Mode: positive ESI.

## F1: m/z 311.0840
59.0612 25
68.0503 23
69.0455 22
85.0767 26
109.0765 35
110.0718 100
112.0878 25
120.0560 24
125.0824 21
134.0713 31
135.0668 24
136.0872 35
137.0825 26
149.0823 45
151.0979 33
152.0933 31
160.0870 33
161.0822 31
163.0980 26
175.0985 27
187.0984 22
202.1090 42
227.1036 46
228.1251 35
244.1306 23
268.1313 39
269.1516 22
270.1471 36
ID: Low-mass fragments fit 109.0765 C6H9N2+, 85.0767 C4H9N2+, 69.0455 C3H5N2+, 68.0503 C4H6N+, 59.0612 C2H7N2+. It comes off at 12.1 min.

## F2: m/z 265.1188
59.0612 37 C2H7N2+
68.0502 23 C4H6N+
69.0454 23 C3H5N2+
70.0658 17 C4H8N+
83.0609 17 C4H7N2+
84.0562 17
85.0766 31 C4H9N2+
95.0609 25 C5H7N2+
97.0766 26 C5H9N2+
109.0764 33 C6H9N2+
110.0717 89
111.0919 23 C6H11N2+
112.0874 39
122.0716 25 C8H10O+•
124.0873 18
134.0715 24
135.0668 18 C8H9NO+•
136.0870 28
137.0821 20 C5H13O4+
138.1028 19
149.0824 20
151.0977 17
185.0823 18 C9H13O4+ loss of C4H4N2
197.0826 17
224.0932 35 C11H14NO4+ loss of C2H3N
225.1019 20
238.1092 25 C12H16NO4+ loss of HCN
265.1196 100 C13H17N2O4+ precursor
ID: Ion formula probably C13H17N2O4+. This scan alone may not settle the call. (p = 0.85). It comes off at 12.1 min.

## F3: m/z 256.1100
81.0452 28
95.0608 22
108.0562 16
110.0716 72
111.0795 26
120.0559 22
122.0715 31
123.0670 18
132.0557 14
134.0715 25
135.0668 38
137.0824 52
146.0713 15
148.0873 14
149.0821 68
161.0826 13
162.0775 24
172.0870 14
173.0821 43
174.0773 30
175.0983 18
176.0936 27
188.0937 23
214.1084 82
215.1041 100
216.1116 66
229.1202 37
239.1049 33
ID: Low-mass fragments fit 95.0608 C5H7N2+, 81.0452 C4H5N2+. It comes off at 11.4 min.

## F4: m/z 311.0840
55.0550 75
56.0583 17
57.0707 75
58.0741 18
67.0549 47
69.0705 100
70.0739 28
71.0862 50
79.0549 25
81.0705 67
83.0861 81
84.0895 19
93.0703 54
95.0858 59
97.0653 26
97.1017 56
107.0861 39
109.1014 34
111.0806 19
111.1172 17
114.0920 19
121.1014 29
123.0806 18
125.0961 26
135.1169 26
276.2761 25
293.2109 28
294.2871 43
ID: Low-mass fragments fit 114.0920 C6H12NO+, 109.1014 C8H13+, 107.0861 C8H11+, 97.1017 C7H13+, 95.0858 C7H11+, 93.0703 C7H9+, 83.0861 C6H11+, 81.0705 C6H9+, 79.0549 C6H7+, 71.0862 C5H11+, 69.0705 C5H9+, 67.0549 C5H7+, 57.0707 C4H9+, 55.0550 C4H7+. It comes off at 8.5 min.

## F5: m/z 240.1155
55.0550 48 C4H7+
57.0707 34 C4H9+
69.0705 100 C5H9+
72.0813 13 C4H10N+
81.0704 24 C6H9+
83.0495 11 C5H7O+
83.0859 54 C6H11+
86.0609 13 C4H8NO+
93.0700 14 C7H9+
95.0859 21 C7H11+
97.0653 21 C6H9O+
97.1015 32 C7H13+
100.0762 19 C5H10NO+
106.0375 12
109.1012 13 C8H13+
111.0912 11
111.1170 11 C8H15+
114.0916 12 C6H12NO+
121.1015 19 C9H13+
125.0959 14 C8H13O+
128.1070 16 C7H14NO+
135.1169 25 C10H15+
140.0465 11
149.1323 13 C11H17+ loss of C2H2ClNO
199.8350 12
201.8947 13
205.1956 68
223.2048 40
ID: Ion formula probably C13H19ClNO+. (p = 0.53). It comes off at 9.2 min.

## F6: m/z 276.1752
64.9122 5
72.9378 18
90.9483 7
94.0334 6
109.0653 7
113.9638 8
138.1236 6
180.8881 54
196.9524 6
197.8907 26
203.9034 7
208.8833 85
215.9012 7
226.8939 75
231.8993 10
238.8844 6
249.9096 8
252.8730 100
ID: Ion formula probably C20H22N+. Some main peaks are unassigned, so the spectrum may be mixed. It comes off at 12.5 min.

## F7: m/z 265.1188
59.0612 8 C2H7N2+
71.9369 5
83.0611 5 C4H7N2+
85.0768 7 C4H9N2+
110.0718 12
111.0788 5
126.1021 4
151.0970 6
219.1369 7
224.0938 5
225.1012 10 C11H15NO4+•
230.8874 6
265.1188 100 C13H17N2O4+ precursor
ID: Ion formula probably C13H17N2O4+. This scan alone may not settle the call. (p = 0.75). It comes off at 11.4 min.

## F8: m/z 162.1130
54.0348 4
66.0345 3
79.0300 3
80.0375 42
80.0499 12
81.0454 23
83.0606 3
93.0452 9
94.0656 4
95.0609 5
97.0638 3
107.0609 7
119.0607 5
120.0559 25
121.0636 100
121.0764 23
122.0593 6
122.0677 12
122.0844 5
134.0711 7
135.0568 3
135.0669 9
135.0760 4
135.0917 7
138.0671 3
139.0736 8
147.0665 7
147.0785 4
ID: The ion is C7H16NO3+. This scan alone may not settle the call. Some main peaks are unassigned, so the spectrum may be mixed. It comes off at 9.6 min.

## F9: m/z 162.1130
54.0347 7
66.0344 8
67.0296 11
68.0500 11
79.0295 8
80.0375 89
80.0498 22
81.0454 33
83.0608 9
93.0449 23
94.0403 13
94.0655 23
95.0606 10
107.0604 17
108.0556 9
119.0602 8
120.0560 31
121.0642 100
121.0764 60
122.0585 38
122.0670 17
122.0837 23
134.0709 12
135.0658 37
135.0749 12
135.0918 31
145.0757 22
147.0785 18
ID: Ion formula probably C7H16NO3+. This spectrum alone may not be enough to confirm it. Some main peaks are unassigned, so the spectrum may be mixed. It comes off at 11.4 min.

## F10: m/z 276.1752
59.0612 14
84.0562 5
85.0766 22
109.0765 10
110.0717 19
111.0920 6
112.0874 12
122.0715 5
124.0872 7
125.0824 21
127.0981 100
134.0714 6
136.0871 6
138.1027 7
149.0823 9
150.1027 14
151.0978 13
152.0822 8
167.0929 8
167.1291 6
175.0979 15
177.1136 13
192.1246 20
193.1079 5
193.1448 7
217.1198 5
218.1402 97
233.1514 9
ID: Low-mass fragments fit 111.0920 C6H11N2+, 85.0766 C4H9N2+, 59.0612 C2H7N2+. It comes off at 12.1 min.

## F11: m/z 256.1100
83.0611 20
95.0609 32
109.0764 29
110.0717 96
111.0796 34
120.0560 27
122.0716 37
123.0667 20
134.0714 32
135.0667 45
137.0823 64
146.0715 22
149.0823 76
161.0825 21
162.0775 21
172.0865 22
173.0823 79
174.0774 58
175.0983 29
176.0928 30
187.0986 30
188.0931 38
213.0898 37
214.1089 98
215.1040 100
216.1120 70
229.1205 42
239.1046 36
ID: Likely magnesium adduct ion: MgC18H16+. (p = 0.51). It comes off at 12.1 min.

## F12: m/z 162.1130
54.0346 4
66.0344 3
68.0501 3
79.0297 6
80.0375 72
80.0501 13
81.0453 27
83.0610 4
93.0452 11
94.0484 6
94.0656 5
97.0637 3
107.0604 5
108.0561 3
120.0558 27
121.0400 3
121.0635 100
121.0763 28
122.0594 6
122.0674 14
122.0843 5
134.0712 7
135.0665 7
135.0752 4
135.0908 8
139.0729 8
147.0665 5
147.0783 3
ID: The ion is C7H16NO3+. This scan alone may not settle the call. Some main peaks are unassigned, so the spectrum may be mixed. It comes off at 12.0 min.

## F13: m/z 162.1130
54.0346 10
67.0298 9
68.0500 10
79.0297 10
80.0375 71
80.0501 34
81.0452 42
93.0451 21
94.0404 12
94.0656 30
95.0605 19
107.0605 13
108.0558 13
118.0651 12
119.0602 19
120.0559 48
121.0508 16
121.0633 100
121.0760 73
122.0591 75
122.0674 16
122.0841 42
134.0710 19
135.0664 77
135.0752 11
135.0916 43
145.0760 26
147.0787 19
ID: The ion is C7H16NO3+. This scan alone may not settle the call. Some main peaks are unassigned, so the spectrum may be mixed. It comes off at 11.0 min.

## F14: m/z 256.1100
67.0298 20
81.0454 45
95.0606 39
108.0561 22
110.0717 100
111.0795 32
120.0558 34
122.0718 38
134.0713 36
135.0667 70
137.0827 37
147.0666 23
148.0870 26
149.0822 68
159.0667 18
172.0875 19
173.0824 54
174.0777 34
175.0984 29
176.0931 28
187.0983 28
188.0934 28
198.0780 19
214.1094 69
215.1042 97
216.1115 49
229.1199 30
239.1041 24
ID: Likely magnesium adduct ion: MgC18H16+. (p = 0.51). It comes off at 10.9 min.

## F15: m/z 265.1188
56.0503 6 C3H6N+
59.0611 7 C2H7N2+
85.0764 16 C4H9N2+
95.0496 6 C6H7O+
110.0715 13
136.0866 5
159.9308 5
224.0925 9 C11H14NO4+ loss of C2H3N
225.1000 10 C11H15NO4+•
238.1096 7
265.1197 100 C13H17N2O4+ precursor
ID: Ion formula probably C13H17N2O4+. This scan alone may not settle the call. (p = 0.77). It comes off at 11.0 min.

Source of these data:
Source given for the study: chemicals
MS platform: Q Exactive Plus
Preparation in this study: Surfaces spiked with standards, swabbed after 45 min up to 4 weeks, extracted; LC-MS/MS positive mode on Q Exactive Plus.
Sample metadata: dose: 0.001 uM; setting: Metal surface; material: hydroxybupropion; time: 45 min
Dataset: Swabbing Project Massive Documents data
MassIVE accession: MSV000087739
